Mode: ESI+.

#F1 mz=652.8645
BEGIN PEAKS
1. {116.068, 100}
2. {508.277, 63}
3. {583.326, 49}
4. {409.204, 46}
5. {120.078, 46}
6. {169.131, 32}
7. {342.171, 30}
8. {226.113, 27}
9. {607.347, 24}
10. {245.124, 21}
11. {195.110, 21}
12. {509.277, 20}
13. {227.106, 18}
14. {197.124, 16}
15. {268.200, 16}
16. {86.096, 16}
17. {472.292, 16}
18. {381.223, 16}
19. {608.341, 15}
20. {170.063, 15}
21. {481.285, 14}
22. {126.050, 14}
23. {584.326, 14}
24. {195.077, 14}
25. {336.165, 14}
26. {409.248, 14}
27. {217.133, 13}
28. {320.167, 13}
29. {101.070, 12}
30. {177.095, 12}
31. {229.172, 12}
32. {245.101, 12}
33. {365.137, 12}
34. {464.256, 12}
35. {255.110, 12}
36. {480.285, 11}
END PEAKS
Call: Small ions: 101.070 C4H9N2O+, 86.096 C5H12N+. No confident formula. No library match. Elutes at 3.0 min.

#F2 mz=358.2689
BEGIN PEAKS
1. {86.095, 100} "C5H12N+"
2. {199.179, 89} "C11H23N2O+"
3. {227.173, 49} "C12H23N2O2+"
4. {245.183, 27}
5. {200.183, 8}
6. {116.069, 5}
7. {120.080, 5}
8. {217.128, 5}
9. {228.177, 5}
10. {229.153, 4} "C11H21N2O3+"
11. {87.098, 4}
12. {213.119, 4}
13. {132.077, 3}
14. {170.058, 2}
15. {245.128, 2}
16. {129.100, 2}
17. {132.098, 2}
18. {246.191, 2}
19. {103.050, 2}
20. {181.134, 2}
21. {185.125, 2}
22. {231.153, 2}
23. {166.084, 1}
24. {169.077, 1}
25. {162.089, 1}
26. {197.128, 1}
27. {356.196, 1}
28. {250.150, 1}
29. {214.125, 1}
30. {175.120, 1}
31. {167.105, 1}
32. {179.071, 1}
33. {356.165, 1}
34. {156.081, 1}
35. {165.067, 1}
36. {203.049, 1}
END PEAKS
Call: C18H36N3O4+; most likely C18H35N3O4 as [M+H]+. No structure assigned. Elutes at 2.6 min.
Structure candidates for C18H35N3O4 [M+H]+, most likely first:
- Leu-leu-leu, CC(C)CC(N)C(=O)NC(CC(C)C)C(=O)NC(CC(C)C)C(=O)O 0.15
- Ile-Ile-Ile, CCC(C)C(N)C(=O)NC(C(=O)NC(C(=O)O)C(C)CC)C(C)CC 0.04
- other 0.81

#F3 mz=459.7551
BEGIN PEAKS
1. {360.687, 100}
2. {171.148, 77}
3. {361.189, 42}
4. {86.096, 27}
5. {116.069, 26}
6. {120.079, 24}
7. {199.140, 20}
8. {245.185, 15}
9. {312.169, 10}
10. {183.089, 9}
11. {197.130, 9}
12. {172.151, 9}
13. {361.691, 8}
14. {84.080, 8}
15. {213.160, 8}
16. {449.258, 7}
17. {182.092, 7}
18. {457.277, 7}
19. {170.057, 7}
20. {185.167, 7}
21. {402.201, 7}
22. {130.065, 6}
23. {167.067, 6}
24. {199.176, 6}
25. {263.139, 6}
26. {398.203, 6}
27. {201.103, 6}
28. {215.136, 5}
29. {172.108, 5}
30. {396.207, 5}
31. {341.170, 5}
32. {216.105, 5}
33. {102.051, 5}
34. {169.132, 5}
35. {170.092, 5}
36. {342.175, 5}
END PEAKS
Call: Small ions: 130.065 C9H8N+, 86.096 C5H12N+, 84.080 C5H10N+. No confident formula. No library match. Elutes at 2.8 min.

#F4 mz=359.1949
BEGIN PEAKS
1. {342.169, 100} "C20H24NO4+ loss of NH3"
2. {359.194, 66} "C20H27N2O4+ (precursor)"
3. {144.079, 63}
4. {286.177, 44} "C18H24NO2+ loss of C2H3NO2"
5. {167.072, 33} "C12H9N+•"
6. {86.096, 30} "C5H12N+"
7. {168.083, 20}
8. {180.077, 20} "C10H12O3+•"
9. {199.179, 17}
10. {130.064, 16} "C9H8N+"
11. {170.095, 15} "C12H12N+"
12. {245.179, 15}
13. {343.171, 14}
14. {196.073, 13} "C10H12O4+•"
15. {154.063, 13} "C8H10O3+•"
16. {156.080, 13} "C11H10N+"
17. {227.172, 11}
18. {131.068, 10}
19. {229.154, 10} "C11H21N2O3+"
20. {357.182, 10}
21. {188.069, 9} "C11H10NO2+"
22. {184.113, 9}
23. {314.214, 9}
24. {296.160, 8}
25. {228.101, 8} "C14H14NO2+"
26. {120.077, 8}
27. {213.124, 8} "C10H17N2O3+"
28. {287.187, 8}
29. {244.166, 8}
30. {132.084, 8}
31. {214.082, 8}
32. {357.257, 8}
33. {143.070, 7} "C7H11O3+"
34. {241.067, 7}
35. {280.176, 7}
36. {196.115, 6}
END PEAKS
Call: C20H27N2O4+; most likely C20H26N2O4 as [M+H]+. No structure assigned. This scan alone may not settle the call. Elutes at 2.8 min.

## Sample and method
Study organism: Homo sapiens
Instrument: maXis
Study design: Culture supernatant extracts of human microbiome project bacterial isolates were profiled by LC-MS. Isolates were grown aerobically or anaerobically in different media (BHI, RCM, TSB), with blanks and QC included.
Extract: SPE, 100% methanol elution
Method: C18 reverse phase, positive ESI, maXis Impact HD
Material: culture supernatant
Strain: Bacteroides sp. 2 1 22
Medium: brain heart infusion broth
Setting: anaerobic
Project: HMP cultures full set
Repository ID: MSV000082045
